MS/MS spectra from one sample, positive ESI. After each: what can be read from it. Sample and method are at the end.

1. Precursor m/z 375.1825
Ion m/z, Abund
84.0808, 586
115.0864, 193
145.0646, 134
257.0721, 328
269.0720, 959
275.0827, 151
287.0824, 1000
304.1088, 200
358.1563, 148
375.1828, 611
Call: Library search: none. Candidate ion formulas, none certain: C20H28N2O3P+ 0.53; C21H28ClN2O2+ 0.45. If right, neutral C20H27N2O3P, [M+H]+. If C20H28N2O3P+: main product ions: 358.1563 C20H25NO3P+, 304.1088 C16H19NO3P+, 287.0824 C16H16O3P+, 275.0827 C15H16O3P+, 84.0808 C5H10N+. Losses from the precursor: NH3 to 358.1563. Elutes at 1.9 min.

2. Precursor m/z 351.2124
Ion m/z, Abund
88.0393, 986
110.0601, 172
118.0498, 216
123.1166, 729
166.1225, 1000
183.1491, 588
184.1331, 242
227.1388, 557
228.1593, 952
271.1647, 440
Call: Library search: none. Formula: undetermined. Small ions: 123.1166 C9H15+, 118.0498 C4H8NO3+, 110.0601 C6H8NO+, 88.0393 C3H6NO2+. Elutes at 2.1 min.

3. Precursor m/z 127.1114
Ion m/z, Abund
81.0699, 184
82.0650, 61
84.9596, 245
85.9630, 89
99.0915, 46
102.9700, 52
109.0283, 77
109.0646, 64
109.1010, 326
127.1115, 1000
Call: The ion is C8H15O+. Elutes at 2.3 min.

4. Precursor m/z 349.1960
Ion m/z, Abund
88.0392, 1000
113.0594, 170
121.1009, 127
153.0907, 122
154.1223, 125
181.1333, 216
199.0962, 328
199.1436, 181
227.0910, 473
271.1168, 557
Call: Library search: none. Candidate ion formulas, none certain: C15H29N2O7+ 0.24. Small ions: 154.1223 C9H16NO+, 121.1009 C9H13+, 113.0594 C6H9O2+, 88.0392 C3H6NO2+. Elutes at 2.3 min.

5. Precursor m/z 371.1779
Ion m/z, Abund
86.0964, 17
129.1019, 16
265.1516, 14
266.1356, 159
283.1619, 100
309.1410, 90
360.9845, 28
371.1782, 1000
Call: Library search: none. Formula: undetermined. Small ions: 129.1019 C6H13N2O+, 86.0964 C5H12N+. Elutes at 2.2 min.

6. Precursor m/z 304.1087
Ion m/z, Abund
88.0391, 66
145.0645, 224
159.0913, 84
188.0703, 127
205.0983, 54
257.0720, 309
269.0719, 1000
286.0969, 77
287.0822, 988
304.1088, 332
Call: Best ion formula, uncertain: C15H15FN3O3+. Elutes at 2.2 min.
Assigned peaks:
- m/z 88.0391 C3H6NO2+
- m/z 145.0645 C10H9O+
- m/z 159.0913 C10H11N2+
- m/z 188.0703 C11H10NO2+
- m/z 257.0720 C14H10FN2O2+ loss of CH5NO
- m/z 269.0719 C15H10FN2O2+ loss of H2O + NH3
- m/z 286.0969 C15H13FN3O2+ loss of H2O
- m/z 287.0822 C15H12FN2O3+ loss of NH3
- m/z 304.1088 precursor

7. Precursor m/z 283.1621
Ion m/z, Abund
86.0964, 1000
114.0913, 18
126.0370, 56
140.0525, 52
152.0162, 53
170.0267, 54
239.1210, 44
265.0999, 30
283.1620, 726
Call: Best ion formula, uncertain: C12H24N2NaO4+. Another ion of the same compound would help confirm this. Elutes at 2.1 min.
Assigned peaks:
- m/z 86.0964 C5H12N+
- m/z 283.1620 precursor

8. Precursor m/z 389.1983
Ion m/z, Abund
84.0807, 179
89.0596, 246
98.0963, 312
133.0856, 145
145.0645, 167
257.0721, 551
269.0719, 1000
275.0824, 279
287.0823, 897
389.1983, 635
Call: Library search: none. Formula: undetermined. Small ions: 133.0856 C6H13O3+, 98.0963 C6H12N+, 89.0596 C4H9O2+, 84.0807 C5H10N+. Often a marker: 89.0596 (polyethylene glycol unit), 84.0807 (lysine or pipecolate immonium); isomers are possible. Elutes at 1.9 min.

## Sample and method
Source: Homo sapiens
Acquired on: Q Exactive
This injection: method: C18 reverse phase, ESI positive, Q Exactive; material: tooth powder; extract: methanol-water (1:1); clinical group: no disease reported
Title: phase2 1000 teeth
